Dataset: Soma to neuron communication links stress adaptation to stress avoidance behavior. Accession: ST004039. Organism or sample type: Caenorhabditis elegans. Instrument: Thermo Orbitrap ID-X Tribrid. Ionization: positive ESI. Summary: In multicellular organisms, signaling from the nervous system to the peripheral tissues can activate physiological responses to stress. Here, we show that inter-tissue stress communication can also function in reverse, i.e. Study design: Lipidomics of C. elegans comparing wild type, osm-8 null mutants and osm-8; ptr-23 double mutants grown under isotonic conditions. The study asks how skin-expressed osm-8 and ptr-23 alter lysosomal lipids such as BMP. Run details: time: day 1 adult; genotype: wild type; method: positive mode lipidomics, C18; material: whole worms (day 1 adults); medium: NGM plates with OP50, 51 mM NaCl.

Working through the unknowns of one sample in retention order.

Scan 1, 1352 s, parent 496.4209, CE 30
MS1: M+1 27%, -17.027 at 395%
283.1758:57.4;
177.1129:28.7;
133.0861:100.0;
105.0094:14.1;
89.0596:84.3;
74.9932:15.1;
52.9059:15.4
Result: Ion C26H58NO7+, likely [M+NH4]+ of C26H54O7; structure open. Likely class: Organooxygen compounds. Confidence 0.90.
Candidates for C26H54O7 [M+NH4]+, with the chance of each: 0.30 3,6,9,12,15,18-Hexaoxadotriacontan-1-ol, CCCCCCCCCCCCCCOCCOCCOCCOCCOCCOCCO; 0.07 CCCCCCCCCCCCC(C)OCCOCCOCCOCCOCCOCCO (in silico); 0.63 not listed

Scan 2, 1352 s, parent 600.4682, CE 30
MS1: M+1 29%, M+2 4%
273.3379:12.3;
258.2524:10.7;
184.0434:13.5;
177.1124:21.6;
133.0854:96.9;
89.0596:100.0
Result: [M+NH4]+ of C30H62O10; probably Polidocanol, CCCCCCCCCCCCOCCOCCOCCOCCOCCOCCOCCOCCOCCO or a near isomer. Confidence 0.86.
Peaks: 177.1124 C8H17O4+; 133.0854 C6H13O3+; 89.0596 C4H9O2+
Candidates for C30H62O10 [M+NH4]+, with the chance of each: 0.86 Polidocanol, CCCCCCCCCCCCOCCOCCOCCOCCOCCOCCOCCOCCOCCO; 0.14 not listed

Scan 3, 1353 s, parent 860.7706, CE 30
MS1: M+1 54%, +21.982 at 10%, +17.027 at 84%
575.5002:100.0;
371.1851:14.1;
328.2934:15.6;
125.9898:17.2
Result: Tentative composition C54H102NO6+.

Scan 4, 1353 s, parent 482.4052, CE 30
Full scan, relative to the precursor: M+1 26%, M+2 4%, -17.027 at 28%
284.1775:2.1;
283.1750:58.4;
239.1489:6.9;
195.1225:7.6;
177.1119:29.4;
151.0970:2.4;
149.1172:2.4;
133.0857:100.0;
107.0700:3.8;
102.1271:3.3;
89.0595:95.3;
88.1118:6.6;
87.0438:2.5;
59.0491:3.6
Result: Ion C25H56NO7+, likely [M+NH4]+ of C25H52O7; structure open. Likely class: Organooxygen compounds. Confidence 0.89.
Peaks: 283.1750 C12H27O7+; 239.1489 C10H23O6+; 195.1225 C8H19O5+
Candidates for C25H52O7 [M+NH4]+, with the chance of each: 0.27 CCCCCCCCCCCCCOCCOCCOCCOCCOCCOCCO; 0.08 CCCCCCCCCCCC(C)OCCOCCOCCOCCOCCOCCO (in silico); 0.65 not listed

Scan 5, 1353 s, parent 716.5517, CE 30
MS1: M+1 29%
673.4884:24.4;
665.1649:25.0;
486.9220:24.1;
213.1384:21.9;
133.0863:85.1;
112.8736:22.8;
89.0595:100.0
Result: Tentative composition C36H78NO12+. Confidence 0.69.
Peaks: 133.0863 C6H13O3+; 89.0595 C4H9O2+

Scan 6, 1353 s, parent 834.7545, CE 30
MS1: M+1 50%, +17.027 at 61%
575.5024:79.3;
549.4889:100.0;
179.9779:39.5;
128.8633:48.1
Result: Composition C52H100NO6+; not identified further.

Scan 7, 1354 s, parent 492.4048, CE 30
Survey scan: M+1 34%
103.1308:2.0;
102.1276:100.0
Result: Tentative composition C30H54NO4+. Confidence 0.72.
Peaks: 102.1276 C6H16N+

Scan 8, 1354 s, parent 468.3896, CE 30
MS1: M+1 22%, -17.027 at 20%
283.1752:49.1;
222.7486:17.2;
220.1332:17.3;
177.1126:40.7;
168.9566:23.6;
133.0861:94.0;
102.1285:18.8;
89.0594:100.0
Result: Ion C24H54NO7+, likely [M+NH4]+ of C24H50O7; structure open. Likely class: Organooxygen compounds. Confidence 0.87.
Peaks: 283.1752 C12H27O7+
Candidates for C24H50O7 [M+NH4]+, with the chance of each: 0.15 Hexaethylene glycol monododecyl ether, CCCCCCCCCCCCOCCOCCOCCOCCOCCOCCO; 0.05 CCCCCCCCCCC(C)OCCOCCOCCOCCOCCOCCO (in silico); 0.04 CCCCCCCC(CCCC)OCCOCCOCCOCCOCCOCCO; 0.76 not listed

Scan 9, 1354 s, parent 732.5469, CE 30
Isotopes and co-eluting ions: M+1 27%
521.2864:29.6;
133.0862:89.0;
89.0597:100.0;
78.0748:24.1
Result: Ion C36H78NO13+, likely [M+NH4]+ of C36H74O13; structure open. Confidence 0.72.
Peaks: 133.0862 C6H13O3+; 89.0597 C4H9O2+
Candidates for C36H74O13 [M+NH4]+, with the chance of each: 0.26 CCCCCCCCCCCCOCCOCCOCCOCCOCCOCCOCCOCCOCCOCCOCCOCCO; 0.04 CCCCCCOCCOCCOCCOCCOCCOCCOCCOCCOCCOCCOCCOCCOCCCCCC; 0.03 CCCCCCCOCCOCCOCCOCCOCCOCCOCCOCCOCCOCCOCCOCCOCCCCC; 0.67 not listed

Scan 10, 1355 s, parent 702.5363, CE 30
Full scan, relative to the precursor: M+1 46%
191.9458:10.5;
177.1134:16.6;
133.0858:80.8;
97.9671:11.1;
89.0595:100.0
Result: Ion C35H76NO12+, likely [M+NH4]+ of C35H72O12; structure open. Likely class: Organooxygen compounds. Confidence 0.81.
Peaks: 133.0858 C6H13O3+; 89.0595 C4H9O2+
Candidates for C35H72O12 [M+NH4]+, with the chance of each: 0.49 CCCCCCCCCCCCCOCCOCCOCCOCCOCCOCCOCCOCCOCCOCCOCCO; 0.03 CC(C)CCCCCCCCCCOCCOCCOCCOCCOCCOCCOCCOCCOCCOCCOCCO; 0.48 not listed

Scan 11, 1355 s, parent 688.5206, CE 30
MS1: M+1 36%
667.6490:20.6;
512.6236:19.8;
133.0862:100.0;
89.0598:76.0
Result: Ion C34H74NO12+, likely [M+NH4]+ of C34H70O12; structure open. Confidence 0.72.
Peaks: 133.0862 C6H13O3+; 89.0598 C4H9O2+
Candidates for C34H70O12 [M+NH4]+, with the chance of each: 0.18 CCCCCCCCCCCCOCCOCCOCCOCCOCCOCCOCCOCCOCCOCCOCCO; 0.04 CCCCCCCOCCOCCOCCOCCOCCOCCOCCOCCOCCOCCOCCOCCCCC; 0.03 CCCCCCOCCOCCOCCOCCOCCOCCOCCOCCOCCOCCOCCOCCCCCC; 0.75 not listed

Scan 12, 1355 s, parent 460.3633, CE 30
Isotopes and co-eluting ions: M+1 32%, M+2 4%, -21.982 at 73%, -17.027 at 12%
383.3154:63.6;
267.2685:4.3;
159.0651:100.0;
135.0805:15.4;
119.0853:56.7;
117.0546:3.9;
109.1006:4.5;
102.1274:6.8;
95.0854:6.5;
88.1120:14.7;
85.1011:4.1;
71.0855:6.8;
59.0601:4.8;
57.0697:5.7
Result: Tentative composition C25H50NO6+.
Peaks: 383.3154 C23H43O4+ (C2H7NO2 lost); 267.2685 C18H35O+; 159.0651 C7H11O4+; 135.0805 C9H11O+; 119.0853 C9H11+; 109.1006 C8H13+; 95.0854 C7H11+; 85.1011 C6H13+; 71.0855 C5H11+; 57.0697 C4H9+

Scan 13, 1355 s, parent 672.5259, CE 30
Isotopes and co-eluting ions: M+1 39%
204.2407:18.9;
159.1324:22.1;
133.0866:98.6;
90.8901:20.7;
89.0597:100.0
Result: Ion C34H74NO11+, likely [M+NH4]+ of C34H70O11; structure open. Confidence 0.72.
Peaks: 133.0866 C6H13O3+; 89.0597 C4H9O2+
Candidates for C34H70O11 [M+NH4]+, with the chance of each: 0.18 CCCCCCCCCCCCCCOCCOCCOCCOCCOCCOCCOCCOCCOCCOCCO; 0.04 CCCCCCCOCCOCCOCCOCCOCCOCCOCCOCCOCCOCCOCCCCCCC; 0.04 CCCCCCCCOCCOCCOCCOCCOCCOCCOCCOCCOCCOCCOCCCCCC; 0.74 not listed

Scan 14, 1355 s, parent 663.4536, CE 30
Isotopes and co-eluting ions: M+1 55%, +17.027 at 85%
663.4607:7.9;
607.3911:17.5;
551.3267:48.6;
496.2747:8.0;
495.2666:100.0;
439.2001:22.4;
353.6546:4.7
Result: Likely Tris(2,4-di-tert-butylphenyl)phosphate, CC(C)(C)c1ccc(OP(=O)(Oc2ccc(C(C)(C)C)cc2C(C)(C)C)Oc2ccc(C(C)(C)C)cc2C(C)(C)C)c(C(C)(C)C)c1 (C42H63O4P, [M+H]+).

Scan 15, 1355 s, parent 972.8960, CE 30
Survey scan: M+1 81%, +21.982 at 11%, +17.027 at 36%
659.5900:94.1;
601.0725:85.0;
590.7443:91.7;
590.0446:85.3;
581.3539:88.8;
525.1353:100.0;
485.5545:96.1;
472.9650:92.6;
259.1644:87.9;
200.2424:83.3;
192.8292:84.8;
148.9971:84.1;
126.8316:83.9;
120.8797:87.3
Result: Tentative composition C62H118NO6+. Much of the strong signal is not assigned to this ion.

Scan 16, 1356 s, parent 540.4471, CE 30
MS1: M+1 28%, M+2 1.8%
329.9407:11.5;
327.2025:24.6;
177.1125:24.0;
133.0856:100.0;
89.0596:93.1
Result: [M+NH4]+ of C28H58O8; a weak lead is CCCCCCCCCCCCCCOCCOCCOCCOCCOCCOCCOCCO or something close to it. Likely class: Organooxygen compounds. Confidence 0.60.
Candidates for C28H58O8 [M+NH4]+, with the chance of each: 0.60 CCCCCCCCCCCCCCOCCOCCOCCOCCOCCOCCOCCO; 0.40 not listed

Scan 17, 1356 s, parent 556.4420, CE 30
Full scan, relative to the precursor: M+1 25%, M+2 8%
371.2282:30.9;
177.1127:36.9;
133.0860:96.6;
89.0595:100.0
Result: [M+NH4]+ of C28H58O9; probably Octaethylene glycol monododecyl ether, CCCCCCCCCCCCOCCOCCOCCOCCOCCOCCOCCOCCO or a near isomer. Likely class: Organooxygen compounds. Confidence 0.75.
Peaks: 177.1127 C8H17O4+; 133.0860 C6H13O3+; 89.0595 C4H9O2+
Candidates for C28H58O9 [M+NH4]+, with the chance of each: 0.75 Octaethylene glycol monododecyl ether, CCCCCCCCCCCCOCCOCCOCCOCCOCCOCCOCCOCCO; 0.25 not listed

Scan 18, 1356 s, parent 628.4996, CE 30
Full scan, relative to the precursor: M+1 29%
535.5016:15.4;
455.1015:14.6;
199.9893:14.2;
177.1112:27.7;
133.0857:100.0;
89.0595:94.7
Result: [M+NH4]+ of C32H66O10; a weak lead is CCCCCCCCCCCCCCOCCOCCOCCOCCOCCOCCOCCOCCOCCO or something close to it. Confidence 0.64.
Peaks: 177.1112 C8H17O4+; 133.0857 C6H13O3+; 89.0595 C4H9O2+
Candidates for C32H66O10 [M+NH4]+, with the chance of each: 0.64 CCCCCCCCCCCCCCOCCOCCOCCOCCOCCOCCOCCOCCOCCO; 0.36 not listed

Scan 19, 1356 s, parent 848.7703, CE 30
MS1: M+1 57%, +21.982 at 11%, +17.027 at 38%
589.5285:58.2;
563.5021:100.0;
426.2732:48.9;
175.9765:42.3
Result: Ion C53H102NO6+, likely [M+NH4]+ of C53H98O6; structure open.

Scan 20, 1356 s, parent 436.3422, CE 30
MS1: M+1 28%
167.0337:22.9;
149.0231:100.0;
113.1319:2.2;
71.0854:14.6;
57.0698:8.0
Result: Ion C26H46NO4+, likely [M+NH4]+ of C26H42O4; structure open. Confidence 0.93.
Peaks: 167.0337 C8H7O4+; 149.0231 C8H5O3+; 71.0854 C5H11+; 57.0698 C4H9+
Candidates for C26H42O4 [M+NH4]+, with the chance of each: 0.11 Dinonyl phthalate, CCCCCCCCCOC(=O)c1ccccc1C(=O)OCCCCCCCCC; 0.05 Octyl decyl phthalate, CCCCCCCCCCOC(=O)c1ccccc1C(=O)OCCCCCCCC; 0.04 1-O-heptyl 2-O-undecyl benzene-1,2-dicarboxylate, CCCCCCCCCCCOC(=O)c1ccccc1C(=O)OCCCCCCC; 0.03 bis(2-ethylheptyl) benzene-1,2-dicarboxylate, CCCCCC(CC)COC(=O)c1ccccc1C(=O)OCC(CC)CCCCC; 0.77 not listed

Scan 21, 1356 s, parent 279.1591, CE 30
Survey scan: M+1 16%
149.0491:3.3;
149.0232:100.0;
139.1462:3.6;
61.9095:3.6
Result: Tentative composition C16H23O4+. Likely class: Benzene and substituted derivatives. Confidence 0.89.
Peaks: 149.0232 C8H5O3+
Candidates for C16H22O4 [M+H]+, with the chance of each: 0.26 Dibutyl phthalate, CCCCOC(=O)c1ccccc1C(=O)OCCCC; 0.05 Diisobutyl phthalate, CC(C)COC(=O)c1ccccc1C(=O)OCC(C)C; 0.04 Octyl hydrogen phthalate, CCCCCCCCOC(=O)c1ccccc1C(=O)O; 0.65 not listed

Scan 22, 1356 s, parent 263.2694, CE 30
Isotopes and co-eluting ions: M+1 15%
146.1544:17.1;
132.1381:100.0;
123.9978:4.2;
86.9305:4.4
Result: Tentative composition C14H35N2O2+. This scan alone may not settle the call. Confidence 0.73.
Peaks: 146.1544 C8H20NO+; 132.1381 C7H18NO+

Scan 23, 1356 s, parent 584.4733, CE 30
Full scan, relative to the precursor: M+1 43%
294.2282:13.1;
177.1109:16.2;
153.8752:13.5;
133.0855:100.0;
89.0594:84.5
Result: Ion C30H66NO9+, likely [M+NH4]+ of C30H62O9; structure open. Confidence 0.77.
Peaks: 177.1109 C8H17O4+; 133.0855 C6H13O3+; 89.0594 C4H9O2+
Candidates for C30H62O9 [M+NH4]+, with the chance of each: 0.35 CCCCCCCCCCCCCCOCCOCCOCCOCCOCCOCCOCCOCCO; 0.13 CCCCCCCCOCCOCCOCCOCCOCCOCCOCCOCCOCCCCCC; 0.05 CCCCCCCOCCOCCOCCOCCOCCOCCOCCOCCOCCCCCCC; 0.47 not listed

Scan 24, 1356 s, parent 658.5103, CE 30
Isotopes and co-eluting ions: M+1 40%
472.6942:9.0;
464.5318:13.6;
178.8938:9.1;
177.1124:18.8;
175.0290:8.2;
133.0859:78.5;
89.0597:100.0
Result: Ion C33H72NO11+, likely [M+NH4]+ of C33H68O11; structure open. Confidence 0.76.
Peaks: 177.1124 C8H17O4+; 133.0859 C6H13O3+; 89.0597 C4H9O2+
Candidates for C33H68O11 [M+NH4]+, with the chance of each: 0.23 C13-Alcohol-10-ethoxylate, CCCCCCCCCCCCCOCCOCCOCCOCCOCCOCCOCCOCCOCCOCCO; 0.20 CCCCCCCCCCCC(C)OCCOCCOCCOCCOCCOCCOCCOCCOCCOCCO; 0.05 CC(C)CCCCCCCCCCOCCOCCOCCOCCOCCOCCOCCOCCOCCOCCO; 0.52 not listed

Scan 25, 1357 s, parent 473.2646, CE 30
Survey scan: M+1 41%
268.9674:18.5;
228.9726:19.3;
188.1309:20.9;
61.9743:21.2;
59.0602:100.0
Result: Tentative formulas, best first: C26H37N2O6+ (score 0.17, explains 52%). By mass alone: 59.0602 C2H7N2+.

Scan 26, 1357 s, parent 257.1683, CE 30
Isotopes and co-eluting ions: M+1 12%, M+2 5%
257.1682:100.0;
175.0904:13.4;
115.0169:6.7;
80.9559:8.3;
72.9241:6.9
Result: Tentative composition C13H25N2OS+. This scan alone may not settle the call.

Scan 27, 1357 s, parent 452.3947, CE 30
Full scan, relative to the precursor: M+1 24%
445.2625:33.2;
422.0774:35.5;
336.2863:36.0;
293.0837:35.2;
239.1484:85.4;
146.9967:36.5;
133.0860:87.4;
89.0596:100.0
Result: [M+NH4]+ of C24H50O6; a weak lead is CCCCCCCCCCCCCCOCCOCCOCCOCCOCCO or something close to it. This scan alone may not settle the call. Confidence 0.50.
Peaks: 239.1484 C10H23O6+
Candidates for C24H50O6 [M+NH4]+, with the chance of each: 0.27 CCCCCCCCCCCCCCOCCOCCOCCOCCOCCO; 0.73 not listed

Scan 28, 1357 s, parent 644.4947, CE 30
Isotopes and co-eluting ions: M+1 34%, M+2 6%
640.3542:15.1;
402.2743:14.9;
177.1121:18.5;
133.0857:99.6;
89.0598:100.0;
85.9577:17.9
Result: Ion C32H70NO11+, likely [M+NH4]+ of C32H66O11; structure open. Likely class: Organooxygen compounds. Confidence 0.86.
Peaks: 177.1121 C8H17O4+; 133.0857 C6H13O3+; 89.0598 C4H9O2+
Candidates for C32H66O11 [M+NH4]+, with the chance of each: 0.37 CCCCCCCCCCCCOCCOCCOCCOCCOCCOCCOCCOCCOCCOCCO; 0.06 CC(C)CC(C)CC(CC(C)C)OCCOCCOCCOCCOCCOCCOCCOCCOCCOCCO; 0.04 CCCCCCCCCCC(C)OCCOCCOCCOCCOCCOCCOCCOCCOCCOCCO (in silico); 0.53 not listed

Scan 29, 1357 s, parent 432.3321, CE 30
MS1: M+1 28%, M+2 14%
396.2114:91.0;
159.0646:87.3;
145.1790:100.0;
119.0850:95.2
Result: Tentative composition C23H46NO6+. This scan alone may not settle the call. Much of the strong signal is not assigned to this ion.
